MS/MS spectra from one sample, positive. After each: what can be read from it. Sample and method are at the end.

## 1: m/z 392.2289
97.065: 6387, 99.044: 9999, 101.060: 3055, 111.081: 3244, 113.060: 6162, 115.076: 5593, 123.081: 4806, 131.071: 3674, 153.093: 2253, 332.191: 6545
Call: Tentative composition C18H34NO8+. Retention time: 4.0 min.
Assigned peaks: m/z 97.065 C6H9O+; m/z 99.044 C5H7O2+; m/z 101.060 C5H9O2+; m/z 111.081 C7H11O+; m/z 113.060 C6H9O2+; m/z 115.076 C6H11O2+; m/z 123.081 C8H11O+; m/z 131.071 C6H11O3+

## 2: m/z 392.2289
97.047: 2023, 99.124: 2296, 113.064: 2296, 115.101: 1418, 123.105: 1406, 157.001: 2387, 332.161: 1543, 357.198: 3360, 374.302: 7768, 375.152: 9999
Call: Tentative composition C18H34NO8+. This scan alone may not settle the call. Much of the strong signal is not assigned to this ion. Retention time: 4.0 min.

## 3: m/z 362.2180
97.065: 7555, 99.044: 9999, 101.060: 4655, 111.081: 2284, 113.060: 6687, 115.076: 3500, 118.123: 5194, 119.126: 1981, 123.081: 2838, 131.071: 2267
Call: The ion is C17H32NO7+. This scan alone may not settle the call. Retention time: 4.0 min.
Assigned peaks: m/z 97.065 C6H9O+; m/z 99.044 C5H7O2+; m/z 101.060 C5H9O2+; m/z 111.081 C7H11O+; m/z 113.060 C6H9O2+; m/z 115.076 C6H11O2+; m/z 123.081 C8H11O+; m/z 131.071 C6H11O3+

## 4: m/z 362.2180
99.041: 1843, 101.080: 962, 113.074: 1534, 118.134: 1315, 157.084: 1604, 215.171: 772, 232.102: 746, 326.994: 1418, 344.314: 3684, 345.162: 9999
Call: The ion is C17H32NO7+. This scan alone may not settle the call. Much of the strong signal is not assigned to this ion. Retention time: 4.0 min.

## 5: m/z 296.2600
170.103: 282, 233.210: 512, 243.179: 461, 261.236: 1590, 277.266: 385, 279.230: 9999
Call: The ion is C18H34NO2+. Retention time: 4.1 min.

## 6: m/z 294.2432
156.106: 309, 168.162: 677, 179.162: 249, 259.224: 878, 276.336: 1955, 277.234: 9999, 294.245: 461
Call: The ion is C18H32NO2+. This scan alone may not settle the call. Much of the strong signal is not assigned to this ion. Retention time: 4.1 min.

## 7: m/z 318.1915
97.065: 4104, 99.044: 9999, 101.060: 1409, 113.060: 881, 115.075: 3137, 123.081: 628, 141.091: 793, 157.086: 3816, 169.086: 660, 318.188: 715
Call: Ion C15H28NO6+, likely [M+NH4]+ of C15H24O6; structure open. Retention time: 4.1 min.
Assigned peaks: m/z 97.065 C6H9O+; m/z 99.044 C5H7O2+; m/z 101.060 C5H9O2+; m/z 113.060 C6H9O2+; m/z 115.075 C6H11O2+; m/z 123.081 C8H11O+; m/z 141.091 C8H13O2+; m/z 157.086 C8H13O3+; m/z 169.086 C9H13O3+; m/z 318.188 C15H28NO6+ precursor
Ranked candidates for C15H24O6 [M+NH4]+: CC=COC1C(C2COC(C)(C)O2)OC2OC(C)(C)OC21 11%; not listed 89%

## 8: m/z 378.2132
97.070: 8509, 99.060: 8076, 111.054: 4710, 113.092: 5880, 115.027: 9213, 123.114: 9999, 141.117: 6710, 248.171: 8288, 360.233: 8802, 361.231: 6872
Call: No confident match or formula. Retention time: 4.2 min.

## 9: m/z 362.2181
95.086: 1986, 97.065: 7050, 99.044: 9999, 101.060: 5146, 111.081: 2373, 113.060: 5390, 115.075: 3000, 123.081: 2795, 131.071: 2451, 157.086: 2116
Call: Ion C17H32NO7+, likely [M+NH4]+ of C17H28O7; structure open. Retention time: 4.2 min.
Assigned peaks: m/z 95.086 C7H11+; m/z 97.065 C6H9O+; m/z 99.044 C5H7O2+; m/z 101.060 C5H9O2+; m/z 111.081 C7H11O+; m/z 113.060 C6H9O2+; m/z 115.075 C6H11O2+; m/z 123.081 C8H11O+; m/z 131.071 C6H11O3+; m/z 157.086 C8H13O3+

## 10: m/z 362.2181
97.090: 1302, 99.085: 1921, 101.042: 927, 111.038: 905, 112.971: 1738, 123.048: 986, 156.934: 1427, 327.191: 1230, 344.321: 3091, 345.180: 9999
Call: The ion is C17H32NO7+. This scan alone may not settle the call. Retention time: 4.2 min.

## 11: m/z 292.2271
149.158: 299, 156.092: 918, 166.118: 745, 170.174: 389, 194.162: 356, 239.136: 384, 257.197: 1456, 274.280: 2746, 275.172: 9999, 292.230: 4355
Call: Tentative composition C18H30NO2+. Much of the strong signal is not assigned to this ion. Retention time: 4.2 min.

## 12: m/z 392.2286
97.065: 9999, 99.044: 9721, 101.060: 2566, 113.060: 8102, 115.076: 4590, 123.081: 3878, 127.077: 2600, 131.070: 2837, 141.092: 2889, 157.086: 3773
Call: Tentative composition C18H34NO8+. Retention time: 4.2 min.
Assigned peaks: m/z 97.065 C6H9O+; m/z 99.044 C5H7O2+; m/z 101.060 C5H9O2+; m/z 113.060 C6H9O2+; m/z 115.076 C6H11O2+; m/z 123.081 C8H11O+; m/z 131.070 C6H11O3+; m/z 141.092 C8H13O2+; m/z 157.086 C8H13O3+

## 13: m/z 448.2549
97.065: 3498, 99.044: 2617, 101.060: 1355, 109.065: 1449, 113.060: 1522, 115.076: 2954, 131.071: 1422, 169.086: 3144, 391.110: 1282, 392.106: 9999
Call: By mass alone: 169.086 C9H13O3+, 131.071 C6H11O3+, 115.076 C6H11O2+, 113.060 C6H9O2+, 109.065 C7H9O+, 101.060 C5H9O2+, 99.044 C5H7O2+, 97.065 C6H9O+. Retention time: 4.2 min.

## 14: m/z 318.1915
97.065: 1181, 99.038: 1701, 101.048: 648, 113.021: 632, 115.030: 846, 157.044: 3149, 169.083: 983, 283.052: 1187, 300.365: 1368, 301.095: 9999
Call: The ion is C15H28NO6+. This scan alone may not settle the call. Much of the strong signal is not assigned to this ion. Retention time: 4.3 min.

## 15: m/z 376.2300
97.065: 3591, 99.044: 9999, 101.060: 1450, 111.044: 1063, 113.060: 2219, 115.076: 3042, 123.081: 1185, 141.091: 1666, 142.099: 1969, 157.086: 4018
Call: Formula candidates: C16H35NNaO7+, score 0.81. If right, neutral C16H35NO7, [M+Na]+. If C16H35NNaO7+: main product ions: 157.086 C8H13O3+, 141.091 C8H13O2+, 123.081 C8H11O+, 115.076 C6H11O2+, 113.060 C6H9O2+, 111.044 C6H7O2+, 101.060 C5H9O2+, 99.044 C5H7O2+, 97.065 C6H9O+. Retention time: 4.3 min.

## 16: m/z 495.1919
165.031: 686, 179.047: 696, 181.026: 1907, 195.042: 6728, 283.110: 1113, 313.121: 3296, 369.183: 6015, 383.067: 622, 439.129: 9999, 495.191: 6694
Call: Neutral losses: C4H8 to 439.129. Formula candidates: C21H37O9P2+, score 0.43. Retention time: 4.4 min.

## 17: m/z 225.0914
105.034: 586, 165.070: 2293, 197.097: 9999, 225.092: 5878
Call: [M+H-H2O]+ of C15H14O3; best candidate, uncertain: methyl 2-hydroxy-2,2-diphenylacetate, COC(=O)C(O)(c1ccccc1)c1ccccc1. Retention time: 4.4 min.
Assigned peaks: m/z 105.034 C7H5O+; m/z 165.070 C13H9+; m/z 197.097 C14H13O+; m/z 225.092 C15H13O2+ precursor
Ranked candidates for C15H14O3 [M+H-H2O]+: methyl 2-hydroxy-2,2-diphenylacetate, COC(=O)C(O)(c1ccccc1)c1ccccc1 69%; not listed 31%

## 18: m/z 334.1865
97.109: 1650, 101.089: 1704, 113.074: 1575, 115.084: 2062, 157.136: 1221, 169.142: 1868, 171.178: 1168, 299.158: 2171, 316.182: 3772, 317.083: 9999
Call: The ion is C15H28NO7+. This scan alone may not settle the call. Retention time: 4.4 min.

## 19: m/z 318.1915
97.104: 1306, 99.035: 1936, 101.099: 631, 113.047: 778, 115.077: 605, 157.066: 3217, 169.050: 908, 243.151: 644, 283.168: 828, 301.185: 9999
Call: The ion is C15H28NO6+. This scan alone may not settle the call. Much of the strong signal is not assigned to this ion. Retention time: 4.5 min.

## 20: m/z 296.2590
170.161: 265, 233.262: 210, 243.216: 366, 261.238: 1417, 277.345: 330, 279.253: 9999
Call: The ion is C18H34NO2+. This scan alone may not settle the call. Retention time: 4.5 min.

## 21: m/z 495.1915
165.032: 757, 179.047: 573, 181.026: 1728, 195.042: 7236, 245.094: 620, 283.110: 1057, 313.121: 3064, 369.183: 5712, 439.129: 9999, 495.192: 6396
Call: Neutral losses: C4H8 to 439.129. Formula candidates: C21H37O9P2+, score 0.70. If right, neutral C21H36O9P2, [M+H]+. If C21H37O9P2+: main product ions: 439.129 C17H29O9P2+, 369.183 C19H30O5P+, 313.121 C15H22O5P+, 283.110 C14H20O4P+, 245.094 C11H18O4P+, 195.042 C6H12O5P+, 181.026 C5H10O5P+, 179.047 C6H12O4P+, 165.032 C5H10O4P+. Retention time: 4.5 min.

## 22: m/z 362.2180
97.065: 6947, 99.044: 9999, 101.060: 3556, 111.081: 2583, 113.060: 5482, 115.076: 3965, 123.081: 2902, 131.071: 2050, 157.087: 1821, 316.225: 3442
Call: Ion C17H32NO7+, likely [M+NH4]+ of C17H28O7; structure open. Retention time: 4.5 min.
Assigned peaks: m/z 97.065 C6H9O+; m/z 99.044 C5H7O2+; m/z 101.060 C5H9O2+; m/z 111.081 C7H11O+; m/z 113.060 C6H9O2+; m/z 115.076 C6H11O2+; m/z 123.081 C8H11O+; m/z 131.071 C6H11O3+; m/z 157.087 C8H13O3+

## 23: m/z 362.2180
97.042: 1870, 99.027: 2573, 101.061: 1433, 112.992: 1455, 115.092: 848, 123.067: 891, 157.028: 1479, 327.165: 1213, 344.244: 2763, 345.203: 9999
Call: The ion is C17H32NO7+. This scan alone may not settle the call. Retention time: 4.5 min.

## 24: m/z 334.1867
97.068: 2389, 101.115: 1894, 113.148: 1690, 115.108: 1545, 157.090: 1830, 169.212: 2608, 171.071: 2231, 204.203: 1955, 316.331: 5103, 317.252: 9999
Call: The ion is C15H28NO7+. This scan alone may not settle the call. Retention time: 4.6 min.

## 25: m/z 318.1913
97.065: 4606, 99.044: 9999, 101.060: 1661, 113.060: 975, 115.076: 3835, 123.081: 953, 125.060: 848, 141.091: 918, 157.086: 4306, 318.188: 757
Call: Ion C15H28NO6+, likely [M+NH4]+ of C15H24O6; structure open. Retention time: 4.6 min.
Assigned peaks: m/z 97.065 C6H9O+; m/z 99.044 C5H7O2+; m/z 101.060 C5H9O2+; m/z 113.060 C6H9O2+; m/z 115.076 C6H11O2+; m/z 123.081 C8H11O+; m/z 125.060 C7H9O2+; m/z 141.091 C8H13O2+; m/z 157.086 C8H13O3+; m/z 318.188 C15H28NO6+ precursor
Ranked candidates for C15H24O6 [M+NH4]+: CC=COC1C(C2COC(C)(C)O2)OC2OC(C)(C)OC21 11%; not listed 89%

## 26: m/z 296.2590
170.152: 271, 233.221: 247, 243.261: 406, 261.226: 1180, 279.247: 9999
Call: The ion is C18H34NO2+. This scan alone may not settle the call. Much of the strong signal is not assigned to this ion. Retention time: 4.6 min.

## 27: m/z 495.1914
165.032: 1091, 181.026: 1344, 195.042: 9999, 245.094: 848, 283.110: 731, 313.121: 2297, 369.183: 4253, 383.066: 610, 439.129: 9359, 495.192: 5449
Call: Neutral losses: C4H8 to 439.129. Formula candidates: C21H37O9P2+, score 0.86. If right, neutral C21H36O9P2, [M+H]+. If C21H37O9P2+: assigned ions: 439.129 C17H29O9P2+, 383.066 C13H21O9P2+, 369.183 C19H30O5P+, 313.121 C15H22O5P+, 283.110 C14H20O4P+, 245.094 C11H18O4P+, 195.042 C6H12O5P+, 181.026 C5H10O5P+, 165.032 C5H10O4P+. Retention time: 4.7 min.

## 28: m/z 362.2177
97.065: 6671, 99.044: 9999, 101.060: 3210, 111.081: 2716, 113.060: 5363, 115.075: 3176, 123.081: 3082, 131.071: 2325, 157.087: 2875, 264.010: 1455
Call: Ion C17H32NO7+, likely [M+NH4]+ of C17H28O7; structure open. Retention time: 4.7 min.
Assigned peaks: m/z 97.065 C6H9O+; m/z 99.044 C5H7O2+; m/z 101.060 C5H9O2+; m/z 111.081 C7H11O+; m/z 113.060 C6H9O2+; m/z 115.075 C6H11O2+; m/z 123.081 C8H11O+; m/z 131.071 C6H11O3+; m/z 157.087 C8H13O3+

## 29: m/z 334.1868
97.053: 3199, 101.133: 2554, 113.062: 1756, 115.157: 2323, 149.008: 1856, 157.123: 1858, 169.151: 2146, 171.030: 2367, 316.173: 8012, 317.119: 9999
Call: The ion is C15H28NO7+. This scan alone may not settle the call. Retention time: 4.7 min.

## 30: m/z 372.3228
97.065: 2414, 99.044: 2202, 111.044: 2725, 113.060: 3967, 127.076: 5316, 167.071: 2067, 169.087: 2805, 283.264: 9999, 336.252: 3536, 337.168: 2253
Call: By mass alone: 167.071 C9H11O3+, 127.076 C7H11O2+, 113.060 C6H9O2+, 111.044 C6H7O2+, 97.065 C6H9O+. Formula candidates: C20H42N3O3+, score 0.10. Retention time: 4.8 min.

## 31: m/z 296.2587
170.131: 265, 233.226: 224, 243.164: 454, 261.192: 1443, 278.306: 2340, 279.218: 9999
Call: The ion is C18H34NO2+. This scan alone may not settle the call. Retention time: 4.8 min.

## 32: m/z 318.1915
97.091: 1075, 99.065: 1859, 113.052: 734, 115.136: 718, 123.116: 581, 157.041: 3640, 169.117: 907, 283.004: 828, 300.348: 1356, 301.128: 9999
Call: The ion is C15H28NO6+. This scan alone may not settle the call. Much of the strong signal is not assigned to this ion. Retention time: 4.8 min.

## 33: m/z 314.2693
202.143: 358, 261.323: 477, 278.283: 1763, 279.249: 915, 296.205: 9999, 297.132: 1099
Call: Tentative composition C18H36NO3+. Much of the strong signal is not assigned to this ion. Retention time: 4.8 min.

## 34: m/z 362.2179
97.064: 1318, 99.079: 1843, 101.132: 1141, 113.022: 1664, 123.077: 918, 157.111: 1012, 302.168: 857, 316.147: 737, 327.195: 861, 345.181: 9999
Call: The ion is C17H32NO7+. This scan alone may not settle the call. Retention time: 4.9 min.

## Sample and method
Organism or sample type: Homo sapiens
Instrument: LTQ Velos ETD
Run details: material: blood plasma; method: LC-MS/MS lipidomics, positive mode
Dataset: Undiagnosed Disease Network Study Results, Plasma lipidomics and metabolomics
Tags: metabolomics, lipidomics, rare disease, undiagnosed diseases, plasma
